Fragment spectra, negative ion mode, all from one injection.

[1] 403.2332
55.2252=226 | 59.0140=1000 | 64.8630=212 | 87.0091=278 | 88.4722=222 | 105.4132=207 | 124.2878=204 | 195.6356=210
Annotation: Composition C20H35O8-; not identified further. The spectrum may be mixed. Eluted at 169 s. Collision energy 30.

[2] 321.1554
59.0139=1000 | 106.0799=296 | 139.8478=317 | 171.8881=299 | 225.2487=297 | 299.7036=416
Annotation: Best ion formula, uncertain: C14H25O8-. A better scan would help confirm this. The spectrum may be mixed. Eluted at 169 s. Collision energy 30.

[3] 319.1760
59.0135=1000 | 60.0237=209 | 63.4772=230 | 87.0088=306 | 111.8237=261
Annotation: Composition C15H27O7-; not identified further. Confidence 0.91. The spectrum may be mixed. Eluted at 169 s. Collision energy 30.
Peak assignments: m/z 59.0135 C2H3O2-; m/z 87.0088 C3H3O3-

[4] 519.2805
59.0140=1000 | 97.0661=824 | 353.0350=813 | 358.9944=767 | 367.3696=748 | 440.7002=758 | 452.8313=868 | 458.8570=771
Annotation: Best ion formula, uncertain: C25H43O11-. A better scan would help confirm this. Much of the strong signal is not assigned to this ion. The spectrum may be mixed. Eluted at 169 s. Collision energy 30.

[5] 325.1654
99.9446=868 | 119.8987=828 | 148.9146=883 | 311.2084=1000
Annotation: Best ion formula, uncertain: C17H25O6-. Another ion of the same compound would help confirm this. The spectrum may be mixed. Eluted at 169 s. Collision energy 30.

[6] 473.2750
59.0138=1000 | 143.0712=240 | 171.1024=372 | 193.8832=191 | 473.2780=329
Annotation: Best ion formula, uncertain: C24H41O9-. Another ion of the same compound would help confirm this. Confidence 0.70. The spectrum may be mixed. Eluted at 169 s. Collision energy 30.
Peak assignments: m/z 59.0138 C2H3O2-; m/z 143.0712 C7H11O3-; m/z 171.1024 C9H15O3-; m/z 473.2780 C24H41O9- precursor

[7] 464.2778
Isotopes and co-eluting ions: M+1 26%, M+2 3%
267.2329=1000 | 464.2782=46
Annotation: Probably LPE 17:1, C22H44NO7P, as [M-H]-. Confidence 0.75. Eluted at 169 s. Collision energy 30.
Peak assignments: m/z 267.2329 C17H31O2-; m/z 464.2782 C22H43NO7P- precursor

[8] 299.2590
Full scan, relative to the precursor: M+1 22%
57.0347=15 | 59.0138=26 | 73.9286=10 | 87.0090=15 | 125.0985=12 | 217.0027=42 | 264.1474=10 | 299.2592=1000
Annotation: Best ion formula, uncertain: C18H35O3-. Possibly formed in the source. Eluted at 169 s. Collision energy 30.

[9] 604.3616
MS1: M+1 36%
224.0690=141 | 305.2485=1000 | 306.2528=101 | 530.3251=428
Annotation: C30H55NO9P-; most likely C28H52NO7P as [M+CH3COO]-. No structure assigned. Confidence 0.86. Eluted at 169 s. Collision energy 30.
Peak assignments: m/z 224.0690 C7H15NO5P-; m/z 305.2485 C20H33O2-; m/z 530.3251 C27H49NO7P- (loss of C3H6O2)

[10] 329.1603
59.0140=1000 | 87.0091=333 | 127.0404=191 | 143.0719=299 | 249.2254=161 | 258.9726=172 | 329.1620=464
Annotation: Best ion formula, uncertain: C16H25O7-. A better scan would help confirm this. Confidence 0.88. The spectrum may be mixed. Eluted at 170 s. Collision energy 30.
Peak assignments: m/z 59.0140 C2H3O2-; m/z 87.0091 C3H3O3-; m/z 127.0404 C6H7O3-; m/z 143.0719 C7H11O3-; m/z 329.1620 C16H25O7- precursor

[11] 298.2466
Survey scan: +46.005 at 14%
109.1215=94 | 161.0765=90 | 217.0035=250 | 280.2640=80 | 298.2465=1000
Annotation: Best ion formula, uncertain: C18H33O3-. What was isolated is the M+1 isotope of that ion. Eluted at 170 s. Collision energy 30.

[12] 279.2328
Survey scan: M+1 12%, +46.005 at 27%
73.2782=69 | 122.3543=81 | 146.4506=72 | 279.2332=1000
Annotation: Best ion formula, uncertain: C18H31O2-. Possibly formed in the source. Eluted at 170 s. Collision energy 30.

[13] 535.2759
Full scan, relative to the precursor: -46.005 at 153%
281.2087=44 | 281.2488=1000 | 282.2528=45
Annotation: Best ion formula, uncertain: C25H43O12-. Another ion of the same compound would help confirm this. Confidence 0.64. Eluted at 170 s. Collision energy 30.
Peak assignments: m/z 281.2488 C18H33O2-

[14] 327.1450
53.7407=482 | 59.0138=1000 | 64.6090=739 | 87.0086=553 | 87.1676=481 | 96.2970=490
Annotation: Composition C16H23O7-; not identified further. Another ion of the same compound would help confirm this. The spectrum may be mixed. Eluted at 170 s. Collision energy 30.

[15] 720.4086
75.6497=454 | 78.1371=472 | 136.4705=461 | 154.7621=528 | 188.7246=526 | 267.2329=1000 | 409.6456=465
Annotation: Composition C35H63NO12P-; not identified further. A better scan would help confirm this. Much of the strong signal is not assigned to this ion. Eluted at 170 s. Collision energy 30.

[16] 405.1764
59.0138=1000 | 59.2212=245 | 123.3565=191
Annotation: Best ion formula, uncertain: C18H29O10-. A better scan would help confirm this. Confidence 0.88. The spectrum may be mixed. Eluted at 170 s. Collision energy 30.
Peak assignments: m/z 59.0138 C2H3O2-

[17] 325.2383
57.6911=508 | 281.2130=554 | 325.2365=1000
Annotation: Composition C19H33O4-; not identified further. A better scan would help confirm this. Confidence 0.95. The spectrum may be mixed. Eluted at 170 s. Collision energy 30.
Peak assignments: m/z 281.2130 C17H29O3- (loss of C2H4O); m/z 325.2365 C19H33O4- precursor

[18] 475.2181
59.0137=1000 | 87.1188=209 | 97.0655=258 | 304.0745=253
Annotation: Best ion formula, uncertain: C22H35O11-. A better scan would help confirm this. Confidence 0.82. The spectrum may be mixed. Eluted at 170 s. Collision energy 30.
Peak assignments: m/z 59.0137 C2H3O2-; m/z 87.1188 C6H15-; m/z 97.0655 C6H9O-

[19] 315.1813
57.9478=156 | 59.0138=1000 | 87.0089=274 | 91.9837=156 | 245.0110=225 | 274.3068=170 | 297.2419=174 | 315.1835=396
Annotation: Composition C16H27O6-; not identified further. A better scan would help confirm this. Confidence 0.97. The spectrum may be mixed. Eluted at 170 s. Collision energy 30.
Peak assignments: m/z 59.0138 C2H3O2-; m/z 87.0089 C3H3O3-; m/z 315.1835 C16H27O6- precursor

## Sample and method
MS platform: Thermo Orbitrap ID-X Tribrid
Study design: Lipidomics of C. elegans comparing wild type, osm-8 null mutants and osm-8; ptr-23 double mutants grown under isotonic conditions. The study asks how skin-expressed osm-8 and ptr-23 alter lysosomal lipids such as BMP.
Sample: method: negative mode lipidomics, C18; run type: pooled QC; material: Worms; chromatography: Reversed phase; Thermo Accucore Vanquish C18+ UHPLC (100 x 2.1mm, 1.5um)
Data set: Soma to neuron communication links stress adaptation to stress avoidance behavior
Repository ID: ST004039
